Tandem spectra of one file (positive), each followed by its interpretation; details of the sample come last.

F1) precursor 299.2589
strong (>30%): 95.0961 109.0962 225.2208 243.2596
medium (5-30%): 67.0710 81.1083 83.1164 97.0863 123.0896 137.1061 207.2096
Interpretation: Best ion formula, uncertain: C18H35O3+. This scan alone may not settle the call. Some main peaks are unassigned, so the spectrum may be mixed. RT 1380 s.

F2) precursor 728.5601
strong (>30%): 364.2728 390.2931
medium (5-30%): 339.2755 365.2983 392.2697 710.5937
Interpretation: Best ion formula, uncertain: C41H79NO7P+. Likely class: Glycerophospholipids. This scan alone may not settle the call. RT 1342 s.

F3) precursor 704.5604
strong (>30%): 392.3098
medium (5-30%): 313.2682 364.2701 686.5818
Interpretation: The ion is C39H79NO7P+. This scan alone may not settle the call. RT 1397 s.

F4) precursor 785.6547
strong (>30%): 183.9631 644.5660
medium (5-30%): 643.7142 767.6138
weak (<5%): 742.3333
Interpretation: Best ion formula, uncertain: C45H90N2O6P+. RT 1367 s.

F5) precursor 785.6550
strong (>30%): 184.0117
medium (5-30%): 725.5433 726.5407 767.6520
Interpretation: Best ion formula, uncertain: C45H90N2O6P+. This scan alone may not settle the call. RT 1346 s.

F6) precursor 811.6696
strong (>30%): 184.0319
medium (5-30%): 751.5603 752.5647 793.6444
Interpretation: A weak lead: SM 42:3;O2, C47H91N2O6P, [M+H]+. This scan alone may not settle the call. RT 1353 s.

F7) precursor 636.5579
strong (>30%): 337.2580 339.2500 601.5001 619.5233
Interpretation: Best ion formula, uncertain: C39H74NO5+. This scan alone may not settle the call. RT 1369 s.

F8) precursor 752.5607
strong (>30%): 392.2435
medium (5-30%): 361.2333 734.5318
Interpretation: Best ion formula, uncertain: C43H79NO7P+. This scan alone may not settle the call. RT 1356 s.

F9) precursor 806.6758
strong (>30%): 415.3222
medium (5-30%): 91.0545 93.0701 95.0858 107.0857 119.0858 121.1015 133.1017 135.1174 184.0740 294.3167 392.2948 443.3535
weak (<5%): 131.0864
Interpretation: By mass alone: 135.1174 C10H15+, 133.1017 C10H13+, 121.1015 C9H13+, 119.0858 C9H11+, 107.0857 C8H11+, 95.0858 C7H11+, 93.0701 C7H9+, 91.0545 C7H7+. RT 1391 s.

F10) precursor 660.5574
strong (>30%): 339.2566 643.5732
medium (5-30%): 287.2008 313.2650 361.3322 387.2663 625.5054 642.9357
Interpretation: Best ion formula, uncertain: C41H74NO5+. This scan alone may not settle the call. Some main peaks are unassigned, so the spectrum may be mixed. RT 1354 s.

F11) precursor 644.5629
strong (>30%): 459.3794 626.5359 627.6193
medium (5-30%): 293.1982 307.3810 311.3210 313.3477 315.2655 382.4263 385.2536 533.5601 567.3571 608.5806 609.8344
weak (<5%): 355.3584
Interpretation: The ion is C41H74NO4+. This ion alone may not settle the call. Some main peaks are unassigned, so the spectrum may be mixed. RT 1396 s.

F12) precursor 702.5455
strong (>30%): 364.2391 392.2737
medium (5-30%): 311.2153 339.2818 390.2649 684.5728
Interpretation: Best ion formula, uncertain: C39H77NO7P+. This scan alone may not settle the call. RT 1346 s.

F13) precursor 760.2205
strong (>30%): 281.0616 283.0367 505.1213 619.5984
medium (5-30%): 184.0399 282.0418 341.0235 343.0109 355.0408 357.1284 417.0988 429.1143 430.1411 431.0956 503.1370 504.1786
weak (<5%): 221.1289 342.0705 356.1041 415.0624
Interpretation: Reads as siloxane background ion. This scan alone may not settle the call. RT 1393 s.

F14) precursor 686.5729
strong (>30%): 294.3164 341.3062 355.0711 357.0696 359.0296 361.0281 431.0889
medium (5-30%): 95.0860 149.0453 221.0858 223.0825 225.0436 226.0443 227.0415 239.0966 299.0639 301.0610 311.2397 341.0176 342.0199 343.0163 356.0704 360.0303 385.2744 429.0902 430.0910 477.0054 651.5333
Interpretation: The ion is C43H76NO5+. RT 1399 s.

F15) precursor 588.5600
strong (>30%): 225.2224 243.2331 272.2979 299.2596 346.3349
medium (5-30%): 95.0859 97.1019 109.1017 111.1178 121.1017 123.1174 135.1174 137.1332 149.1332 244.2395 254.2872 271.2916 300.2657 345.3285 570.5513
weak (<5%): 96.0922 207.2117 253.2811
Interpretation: By mass alone: 149.1332 C11H17+, 137.1332 C10H17+, 135.1174 C10H15+, 123.1174 C9H15+, 121.1017 C9H13+, 109.1017 C8H13+, 97.1019 C7H13+, 95.0859 C7H11+. RT 1382 s.

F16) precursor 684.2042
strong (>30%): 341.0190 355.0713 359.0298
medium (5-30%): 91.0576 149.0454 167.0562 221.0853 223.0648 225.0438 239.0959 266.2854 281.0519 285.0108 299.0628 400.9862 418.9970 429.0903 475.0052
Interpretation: Reads as siloxane background ion. RT 1327 s.

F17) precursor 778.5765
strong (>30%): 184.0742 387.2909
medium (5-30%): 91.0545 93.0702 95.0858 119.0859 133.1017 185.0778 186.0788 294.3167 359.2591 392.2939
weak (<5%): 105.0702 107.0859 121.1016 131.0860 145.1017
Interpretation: Best ion formula, uncertain: C45H81NO7P+. Likely class: Glycerophospholipids. This scan alone may not settle the call. RT 1363 s.
Fragment ions: m/z 392.2939 C20H43NO4P+; m/z 387.2909 C25H39O3+; m/z 359.2591 C23H35O3+; m/z 294.3167 C20H40N+; m/z 184.0742 C5H15NO4P+; m/z 145.1017 C11H13+; m/z 133.1017 C10H13+; m/z 131.0860 C10H11+; m/z 121.1016 C9H13+; m/z 119.0859 C9H11+; m/z 107.0859 C8H11+; m/z 105.0702 C8H9+; m/z 95.0858 C7H11+; m/z 93.0702 C7H9+; m/z 91.0545 C7H7+

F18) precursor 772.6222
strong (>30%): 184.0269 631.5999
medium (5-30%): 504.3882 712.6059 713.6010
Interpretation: Best ion formula, uncertain: C44H87NO7P+. This scan alone may not settle the call. RT 1390 s.

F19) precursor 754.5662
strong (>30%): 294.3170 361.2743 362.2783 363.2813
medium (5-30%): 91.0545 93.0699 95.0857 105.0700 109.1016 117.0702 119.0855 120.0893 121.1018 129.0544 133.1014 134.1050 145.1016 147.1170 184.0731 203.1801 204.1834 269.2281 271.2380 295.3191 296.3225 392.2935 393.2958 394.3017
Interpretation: By mass alone: 147.1170 C11H15+, 145.1016 C11H13+, 133.1014 C10H13+, 121.1018 C9H13+, 119.0855 C9H11+, 117.0702 C9H9+, 109.1016 C8H13+, 105.0700 C8H9+, 95.0857 C7H11+, 93.0699 C7H9+, 91.0545 C7H7+. RT 1333 s.

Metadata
Source: Homo sapiens
MS platform: LTQ Orbitrap Velos
Material: cells
Strain: HEK293T-ACE2
Treatment: SARS-CoV-2 infection (USA-WA1/2020)
Title: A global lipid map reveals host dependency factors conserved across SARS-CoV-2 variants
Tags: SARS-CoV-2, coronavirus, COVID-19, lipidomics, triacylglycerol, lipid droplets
